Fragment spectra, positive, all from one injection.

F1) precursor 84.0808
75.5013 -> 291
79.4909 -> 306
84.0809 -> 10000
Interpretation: The ion is C5H10N+. A better scan would help confirm this. RT = 6.2 min

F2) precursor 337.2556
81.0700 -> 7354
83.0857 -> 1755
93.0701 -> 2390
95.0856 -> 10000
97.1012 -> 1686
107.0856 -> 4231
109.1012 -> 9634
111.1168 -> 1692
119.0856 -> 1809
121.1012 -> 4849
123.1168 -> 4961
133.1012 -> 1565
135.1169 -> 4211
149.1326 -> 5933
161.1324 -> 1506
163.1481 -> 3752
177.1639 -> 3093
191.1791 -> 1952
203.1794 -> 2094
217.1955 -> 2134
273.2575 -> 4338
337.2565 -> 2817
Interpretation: Formula candidates: C21H37OS+ (100% of fragment height). Assuming C21H37OS+: fragment formulas: 273.2575 C20H33+, 217.1955 C16H25+, 203.1794 C15H23+, 191.1791 C14H23+, 177.1639 C13H21+, 163.1481 C12H19+, 161.1324 C12H17+, 149.1326 C11H17+, 135.1169 C10H15+, 133.1012 C10H13+, 123.1168 C9H15+, 121.1012 C9H13+, 119.0856 C9H11+, 111.1168 C8H15+, 109.1012 C8H13+, 107.0856 C8H11+, 97.1012 C7H13+, 95.0856 C7H11+, 93.0701 C7H9+, 83.0857 C6H11+, 81.0700 C6H9+. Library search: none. RT = 6.2 min

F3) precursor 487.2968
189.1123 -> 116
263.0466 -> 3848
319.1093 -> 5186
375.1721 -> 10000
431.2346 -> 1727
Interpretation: Tentatively CC(C)(C)c1cc2c(c(C(C)(C)C)c1)OP(=O)(O)Oc1c(cc(C(C)(C)C)cc1C(C)(C)C)C2 (C29H43O4P, [M+H]+). RT = 6.2 min.
Candidates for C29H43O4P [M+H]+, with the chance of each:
CC(C)(C)c1cc2c(c(C(C)(C)C)c1)OP(=O)(O)Oc1c(cc(C(C)(C)C)cc1C(C)(C)C)C2 (0.54)
CC(C)(C)c1ccc2c(C(C)(C)C)c1Cc1c(C(C)(C)C)ccc(c1C(C)(C)C)OP(=O)(O)O2 (0.04)
COP1(=O)Oc2c(cc(C(C)(C)C)cc2C(C)(C)C)-c2cc(C(C)(C)C)cc(C(C)(C)C)c2O1 (0.04)
CC(C)(C)c1cc2c(c(C(C)(C)C)c1)Cc1c(cc(C(C)(C)C)cc1C(C)(C)C)OP(=O)(O)O2 (0.04)
something else (0.34)
Peak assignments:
263.0466: C13H12O4P+
319.1093: C17H20O4P+
375.1721: C21H28O4P+
431.2346: C25H36O4P+ (C4H8 lost)

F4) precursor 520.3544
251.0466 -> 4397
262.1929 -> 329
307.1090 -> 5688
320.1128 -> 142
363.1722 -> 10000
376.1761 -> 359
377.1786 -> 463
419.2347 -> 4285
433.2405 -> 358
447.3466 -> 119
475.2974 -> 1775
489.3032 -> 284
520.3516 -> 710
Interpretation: Tentatively bis(2,4-ditert-butylphenyl) ethyl phosphate, CCOP(=O)(Oc1ccc(C(C)(C)C)cc1C(C)(C)C)Oc1ccc(C(C)(C)C)cc1C(C)(C)C (C30H47O4P, [M+NH4]+). RT = 6.3 min.
Candidates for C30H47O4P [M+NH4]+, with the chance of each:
bis(2,4-ditert-butylphenyl) ethyl phosphate, CCOP(=O)(Oc1ccc(C(C)(C)C)cc1C(C)(C)C)Oc1ccc(C(C)(C)C)cc1C(C)(C)C (0.64)
something else (0.36)
Peak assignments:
251.0466: C12H12O4P+
307.1090: C16H20O4P+
363.1722: C20H28O4P+
419.2347: C24H36O4P+
475.2974: C28H44O4P+ (C2H7N lost)
520.3516: precursor

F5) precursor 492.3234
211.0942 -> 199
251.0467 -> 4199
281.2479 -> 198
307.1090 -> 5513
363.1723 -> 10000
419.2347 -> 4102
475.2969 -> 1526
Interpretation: Tentatively bis(2,4-ditert-butylphenyl) hydrogen phosphate, CC(C)(C)c1ccc(OP(=O)(O)Oc2ccc(C(C)(C)C)cc2C(C)(C)C)c(C(C)(C)C)c1 (C28H43O4P, [M+NH4]+). RT = 6.3 min.
Candidates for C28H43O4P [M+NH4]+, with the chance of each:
bis(2,4-ditert-butylphenyl) hydrogen phosphate, CC(C)(C)c1ccc(OP(=O)(O)Oc2ccc(C(C)(C)C)cc2C(C)(C)C)c(C(C)(C)C)c1 (0.64)
bis(2,6-ditert-butylphenyl) hydrogen phosphate, CC(C)(C)c1cccc(C(C)(C)C)c1OP(=O)(O)Oc1c(C(C)(C)C)cccc1C(C)(C)C (0.04)
bis(3,5-ditert-butylphenyl) hydrogen phosphate, CC(C)(C)c1cc(OP(=O)(O)Oc2cc(C(C)(C)C)cc(C(C)(C)C)c2)cc(C(C)(C)C)c1 (0.03)
something else (0.29)
Peak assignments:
251.0467: C12H12O4P+
307.1090: C16H20O4P+
363.1723: C20H28O4P+
419.2347: C24H36O4P+ (C4H11N lost)
475.2969: C28H44O4P+ (NH3 lost)

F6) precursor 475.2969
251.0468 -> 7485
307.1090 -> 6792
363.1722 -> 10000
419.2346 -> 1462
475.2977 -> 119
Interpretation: Tentatively bis(2,4-ditert-butylphenyl) hydrogen phosphate, CC(C)(C)c1ccc(OP(=O)(O)Oc2ccc(C(C)(C)C)cc2C(C)(C)C)c(C(C)(C)C)c1 (C28H43O4P, [M+H]+). RT = 6.3 min.
Candidates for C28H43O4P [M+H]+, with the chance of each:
bis(2,4-ditert-butylphenyl) hydrogen phosphate, CC(C)(C)c1ccc(OP(=O)(O)Oc2ccc(C(C)(C)C)cc2C(C)(C)C)c(C(C)(C)C)c1 (0.51)
something else (0.49)
Peak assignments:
251.0468: C12H12O4P+
307.1090: C16H20O4P+
363.1722: C20H28O4P+
419.2346: C24H36O4P+ (C4H8 lost)
475.2977: precursor

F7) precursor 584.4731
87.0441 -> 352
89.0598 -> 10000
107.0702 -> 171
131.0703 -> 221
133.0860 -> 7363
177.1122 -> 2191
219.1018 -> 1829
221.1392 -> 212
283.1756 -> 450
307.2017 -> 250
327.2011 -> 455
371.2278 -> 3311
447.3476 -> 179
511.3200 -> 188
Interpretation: Tentatively CCCCCCCCCCCCCCOCCOCCOCCOCCOCCOCCOCCOCCO or a related isomer (C30H62O9, [M+NH4]+). RT = 6.3 min.
Candidates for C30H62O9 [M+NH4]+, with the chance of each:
CCCCCCCCCCCCCCOCCOCCOCCOCCOCCOCCOCCOCCO (0.59)
something else (0.41)
Peak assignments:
89.0598: C4H9O2+
133.0860: C6H13O3+
177.1122: C8H17O4+
219.1018: C13H15O3+
283.1756: C12H27O7+
327.2011: C14H31O8+
371.2278: C16H35O9+

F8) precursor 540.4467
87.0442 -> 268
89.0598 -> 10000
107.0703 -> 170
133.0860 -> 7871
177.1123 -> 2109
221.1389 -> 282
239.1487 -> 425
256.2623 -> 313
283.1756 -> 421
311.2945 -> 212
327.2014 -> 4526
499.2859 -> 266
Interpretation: Tentatively CCCCCCCCCCCCCCOCCOCCOCCOCCOCCOCCOCCO or a related isomer (C28H58O8, [M+NH4]+). Likely class: Organooxygen compounds. RT = 6.3 min.
Candidates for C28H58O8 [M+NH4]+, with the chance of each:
CCCCCCCCCCCCCCOCCOCCOCCOCCOCCOCCOCCO (0.61)
something else (0.39)
Peak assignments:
239.1487: C10H23O6+
283.1756: C12H27O7+
327.2014: C14H31O8+

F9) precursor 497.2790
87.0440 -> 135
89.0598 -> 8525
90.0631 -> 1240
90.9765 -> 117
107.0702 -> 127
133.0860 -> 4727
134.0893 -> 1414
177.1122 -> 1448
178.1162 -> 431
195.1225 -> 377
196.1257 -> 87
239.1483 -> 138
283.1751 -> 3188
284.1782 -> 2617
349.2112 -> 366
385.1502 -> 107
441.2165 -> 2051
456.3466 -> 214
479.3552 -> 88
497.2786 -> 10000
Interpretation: Ion formula probably C28H43NaO4P+. Another ion of the same compound would help confirm this. RT = 6.3 min

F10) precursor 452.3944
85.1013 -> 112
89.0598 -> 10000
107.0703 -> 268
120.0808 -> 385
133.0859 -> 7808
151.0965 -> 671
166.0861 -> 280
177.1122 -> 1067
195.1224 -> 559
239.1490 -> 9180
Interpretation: [M+NH4]+ of C24H50O6; probably CCCCCCCCCCCCCCOCCOCCOCCOCCOCCO or a near isomer. Likely class: Organooxygen compounds. RT = 6.4 min.
Candidates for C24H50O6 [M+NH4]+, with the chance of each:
CCCCCCCCCCCCCCOCCOCCOCCOCCOCCO (0.75)
something else (0.25)
Peak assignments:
151.0965: C6H15O4+
195.1224: C8H19O5+
239.1490: C10H23O6+

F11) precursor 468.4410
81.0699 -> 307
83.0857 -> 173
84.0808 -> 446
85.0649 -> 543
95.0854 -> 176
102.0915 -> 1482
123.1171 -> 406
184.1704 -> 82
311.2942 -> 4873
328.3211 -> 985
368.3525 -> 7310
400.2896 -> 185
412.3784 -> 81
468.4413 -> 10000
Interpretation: [M+H]+ of C29H57NO3; probably CCCCCCCCCCCCCCCCCC(=O)OCCN1C(C)(C)CC(O)CC1(C)C or a near isomer. Likely class: Fatty Acyls. RT = 6.4 min.
Candidates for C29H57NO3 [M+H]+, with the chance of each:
CCCCCCCCCCCCCCCCCC(=O)OCCN1C(C)(C)CC(O)CC1(C)C (0.71)
something else (0.29)
Peak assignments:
81.0699: C6H9+
84.0808: C5H10N+
85.0649: C5H9O+
102.0915: C5H12NO+
123.1171: C9H15+
311.2942: C20H39O2+
328.3211: C20H42NO2+
368.3525: C23H46NO2+
468.4413: precursor

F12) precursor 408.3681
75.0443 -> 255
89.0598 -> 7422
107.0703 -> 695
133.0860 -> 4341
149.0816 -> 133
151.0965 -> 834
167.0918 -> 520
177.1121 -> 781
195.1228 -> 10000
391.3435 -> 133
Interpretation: Tentatively 2-[2-[2-(2-tetradecoxyethoxy)ethoxy]ethoxy]ethanol, CCCCCCCCCCCCCCOCCOCCOCCOCCO or a related isomer (C22H46O5, [M+NH4]+). Likely class: Organooxygen compounds. RT = 6.4 min.
Candidates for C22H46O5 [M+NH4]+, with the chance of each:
2-[2-[2-(2-tetradecoxyethoxy)ethoxy]ethoxy]ethanol, CCCCCCCCCCCCCCOCCOCCOCCOCCO (0.64)
something else (0.36)
Peak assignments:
107.0703: C4H11O3+
151.0965: C6H15O4+
167.0918: C6H15O5+
195.1228: C8H19O5+

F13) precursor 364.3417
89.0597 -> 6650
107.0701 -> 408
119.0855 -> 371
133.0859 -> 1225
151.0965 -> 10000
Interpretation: Tentatively 2-[2-(2-tetradecoxyethoxy)ethoxy]ethanol, CCCCCCCCCCCCCCOCCOCCOCCO or a related isomer (C20H42O4, [M+NH4]+). Likely class: Organooxygen compounds. RT = 6.4 min.
Candidates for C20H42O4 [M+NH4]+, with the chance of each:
2-[2-(2-tetradecoxyethoxy)ethoxy]ethanol, CCCCCCCCCCCCCCOCCOCCOCCO (0.70)
something else (0.30)
Peak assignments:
107.0701: C4H11O3+
151.0965: C6H15O4+

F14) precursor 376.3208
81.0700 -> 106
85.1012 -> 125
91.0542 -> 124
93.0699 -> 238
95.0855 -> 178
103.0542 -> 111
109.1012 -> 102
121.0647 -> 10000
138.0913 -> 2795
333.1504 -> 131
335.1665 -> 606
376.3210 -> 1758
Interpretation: [M+H]+ of C24H41NO2; probably N-[2-(4-hydroxyphenyl)ethyl]hexadecanamide, CCCCCCCCCCCCCCCC(=O)NCCc1ccc(O)cc1 or a near isomer. Likely class: Phenols. RT = 6.4 min.
Candidates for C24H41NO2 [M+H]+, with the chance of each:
N-[2-(4-hydroxyphenyl)ethyl]hexadecanamide, CCCCCCCCCCCCCCCC(=O)NCCc1ccc(O)cc1 (0.49)
something else (0.51)
Peak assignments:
121.0647: C8H9O+
138.0913: C8H12NO+
376.3210: precursor

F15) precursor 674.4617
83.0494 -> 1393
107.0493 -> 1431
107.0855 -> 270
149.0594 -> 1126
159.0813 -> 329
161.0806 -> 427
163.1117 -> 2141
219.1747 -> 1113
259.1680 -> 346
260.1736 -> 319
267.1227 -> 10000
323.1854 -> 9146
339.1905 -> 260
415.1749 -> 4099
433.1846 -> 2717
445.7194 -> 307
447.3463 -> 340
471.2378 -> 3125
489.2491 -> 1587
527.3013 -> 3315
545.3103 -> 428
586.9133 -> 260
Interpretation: Likely CC(C)(C)c1cc(CCC(=O)OCC(CO)(CO)COC(=O)CCc2cc(C(C)(C)C)c(O)c(C(C)(C)C)c2)cc(C(C)(C)C)c1O (C39H60O8, [M+NH4]+). Likely class: Benzene and substituted derivatives. RT = 6.5 min.
Candidates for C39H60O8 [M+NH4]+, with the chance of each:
CC(C)(C)c1cc(CCC(=O)OCC(CO)(CO)COC(=O)CCc2cc(C(C)(C)C)c(O)c(C(C)(C)C)c2)cc(C(C)(C)C)c1O (0.77)
something else (0.23)
Peak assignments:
83.0494: C5H7O+
107.0493: C7H7O+ hydroxybenzyl
149.0594: C9H9O2+
161.0806: C7H13O4+
163.1117: C11H15O+
219.1747: C15H23O+
267.1227: C14H19O5+
323.1854: C18H27O5+
433.1846: C23H29O8+
489.2491: C27H37O8+
545.3103: C31H45O8+

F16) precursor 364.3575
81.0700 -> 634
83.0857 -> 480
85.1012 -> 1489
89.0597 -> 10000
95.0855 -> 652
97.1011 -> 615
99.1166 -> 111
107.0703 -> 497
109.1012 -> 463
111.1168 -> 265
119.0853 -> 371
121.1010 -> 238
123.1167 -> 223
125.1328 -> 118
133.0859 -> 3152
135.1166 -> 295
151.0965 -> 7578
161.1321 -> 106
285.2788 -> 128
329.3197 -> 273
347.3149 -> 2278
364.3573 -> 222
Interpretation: The ion is C24H46NO+. A better scan would help confirm this. Some main peaks are unassigned, so the spectrum may be mixed. RT = 6.5 min

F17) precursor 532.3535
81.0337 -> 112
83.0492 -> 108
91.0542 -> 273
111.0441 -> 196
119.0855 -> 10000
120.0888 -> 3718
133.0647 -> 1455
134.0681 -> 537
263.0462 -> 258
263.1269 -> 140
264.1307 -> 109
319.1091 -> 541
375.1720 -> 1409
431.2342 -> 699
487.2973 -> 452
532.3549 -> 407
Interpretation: Fragments with one fitting formula: 119.0855 C9H11+. Formula candidates: C33H46N3O3+ (98% of fragment height). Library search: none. RT = 6.5 min

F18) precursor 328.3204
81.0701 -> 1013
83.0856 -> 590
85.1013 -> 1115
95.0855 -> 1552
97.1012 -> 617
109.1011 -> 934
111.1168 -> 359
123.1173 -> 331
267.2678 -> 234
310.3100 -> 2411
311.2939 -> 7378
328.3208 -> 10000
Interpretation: [M+H]+ of C20H41NO2; probably NAE 18:0, CCCCCCCCCCCCCCCCCC(=O)NCCO or a near isomer. RT = 6.5 min.
Candidates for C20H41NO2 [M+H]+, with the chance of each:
NAE 18:0, CCCCCCCCCCCCCCCCCC(=O)NCCO (0.82)
something else (0.18)
Peak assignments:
81.0701: C6H9+
83.0856: C6H11+
85.1013: C6H13+
95.0855: C7H11+
97.1012: C7H13+
109.1011: C8H13+
111.1168: C8H15+
123.1173: C9H15+
310.3100: C20H40NO+ (H2O lost)
311.2939: C20H39O2+ (NH3 lost)
328.3208: precursor

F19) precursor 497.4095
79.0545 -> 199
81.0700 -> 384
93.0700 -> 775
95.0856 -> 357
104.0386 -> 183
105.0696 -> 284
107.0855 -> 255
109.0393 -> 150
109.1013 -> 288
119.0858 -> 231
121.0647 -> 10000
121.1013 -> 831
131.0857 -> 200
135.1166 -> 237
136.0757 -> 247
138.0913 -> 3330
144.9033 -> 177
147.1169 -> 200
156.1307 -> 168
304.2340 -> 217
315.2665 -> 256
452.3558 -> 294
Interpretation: Ion formula probably C32H53N2O2+. RT = 6.5 min.
Peak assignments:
93.0700: C7H9+
121.0647: C8H9O+
121.1013: C9H13+
138.0913: C8H12NO+

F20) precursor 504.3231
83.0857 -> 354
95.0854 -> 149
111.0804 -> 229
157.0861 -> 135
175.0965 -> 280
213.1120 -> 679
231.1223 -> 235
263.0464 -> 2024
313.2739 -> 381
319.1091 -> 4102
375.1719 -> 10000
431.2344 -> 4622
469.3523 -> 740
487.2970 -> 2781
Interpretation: Tentatively CC(C)(C)c1cc2c(c(C(C)(C)C)c1)OP(=O)(O)Oc1c(cc(C(C)(C)C)cc1C(C)(C)C)C2 (C29H43O4P, [M+NH4]+). RT = 6.7 min.
Candidates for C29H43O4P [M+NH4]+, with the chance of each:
CC(C)(C)c1cc2c(c(C(C)(C)C)c1)OP(=O)(O)Oc1c(cc(C(C)(C)C)cc1C(C)(C)C)C2 (0.63)
something else (0.37)
Peak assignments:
263.0464: C13H12O4P+
319.1091: C17H20O4P+
375.1719: C21H28O4P+
431.2344: C25H36O4P+ (C4H11N lost)
487.2970: C29H44O4P+ (NH3 lost)

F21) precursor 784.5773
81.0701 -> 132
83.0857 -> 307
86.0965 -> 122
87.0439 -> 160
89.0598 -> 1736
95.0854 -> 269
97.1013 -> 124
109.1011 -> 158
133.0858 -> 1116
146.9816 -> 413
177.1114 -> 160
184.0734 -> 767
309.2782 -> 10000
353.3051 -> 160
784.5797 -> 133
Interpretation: C40H82NO13+; most likely C40H78O13 as [M+NH4]+. No structure assigned. A better scan would help confirm this. RT = 6.7 min.
Candidates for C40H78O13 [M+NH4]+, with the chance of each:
CCCCCCCCC=CCCCCCCCC(=O)OCCOCCOCCOCCOCCOCCOCCOCCOCCOCCOCCO (in silico) (0.16)
something else (0.84)
Peak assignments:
89.0598: C4H9O2+
133.0858: C6H13O3+
309.2782: C20H37O2+
784.5797: precursor

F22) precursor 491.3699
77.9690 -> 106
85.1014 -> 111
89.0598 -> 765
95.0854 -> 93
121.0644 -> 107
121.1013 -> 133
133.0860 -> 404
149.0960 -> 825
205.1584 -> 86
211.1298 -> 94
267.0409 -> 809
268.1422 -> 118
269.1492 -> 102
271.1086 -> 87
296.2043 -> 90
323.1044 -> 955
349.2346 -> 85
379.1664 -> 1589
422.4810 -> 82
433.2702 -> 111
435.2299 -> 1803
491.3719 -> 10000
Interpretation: Ion formula probably C28H52NaO5+. A better scan would help confirm this. RT = 6.7 min

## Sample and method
Source: Homo sapiens
Acquired on: Q Exactive
Run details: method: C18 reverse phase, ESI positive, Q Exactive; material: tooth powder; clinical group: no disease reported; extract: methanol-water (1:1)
Study: phase2 1000 teeth
Tags: Teeth, Stains
